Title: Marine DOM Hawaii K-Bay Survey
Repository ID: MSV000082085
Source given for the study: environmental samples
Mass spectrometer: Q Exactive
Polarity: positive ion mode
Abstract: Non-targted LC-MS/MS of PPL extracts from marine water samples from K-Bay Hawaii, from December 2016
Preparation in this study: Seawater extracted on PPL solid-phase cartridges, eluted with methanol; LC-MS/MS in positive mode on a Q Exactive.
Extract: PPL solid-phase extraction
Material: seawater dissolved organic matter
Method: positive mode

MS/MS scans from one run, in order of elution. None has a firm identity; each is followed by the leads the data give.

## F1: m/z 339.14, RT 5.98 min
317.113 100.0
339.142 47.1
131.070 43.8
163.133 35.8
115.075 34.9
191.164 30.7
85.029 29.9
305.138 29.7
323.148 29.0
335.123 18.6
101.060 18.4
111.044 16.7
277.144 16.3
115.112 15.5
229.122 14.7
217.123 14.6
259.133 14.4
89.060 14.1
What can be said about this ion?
Small ions: 163.133 C8H19O3+, 89.060 C4H9O2+, 85.029 C4H5O2+.

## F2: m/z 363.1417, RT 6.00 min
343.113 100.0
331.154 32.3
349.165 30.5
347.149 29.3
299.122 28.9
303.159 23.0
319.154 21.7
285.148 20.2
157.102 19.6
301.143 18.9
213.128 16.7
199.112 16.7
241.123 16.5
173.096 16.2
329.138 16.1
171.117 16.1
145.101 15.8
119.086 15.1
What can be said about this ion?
Small ions: 157.102 C12H13+, 145.101 C11H13+, 119.086 C9H11+.

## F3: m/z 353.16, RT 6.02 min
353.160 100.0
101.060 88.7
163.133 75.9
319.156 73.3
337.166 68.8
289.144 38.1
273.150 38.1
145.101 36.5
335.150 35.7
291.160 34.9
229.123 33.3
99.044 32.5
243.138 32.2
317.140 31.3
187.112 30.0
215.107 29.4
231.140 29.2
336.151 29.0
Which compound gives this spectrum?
Small ions: 163.133 C8H19O3+, 145.101 C11H13+.
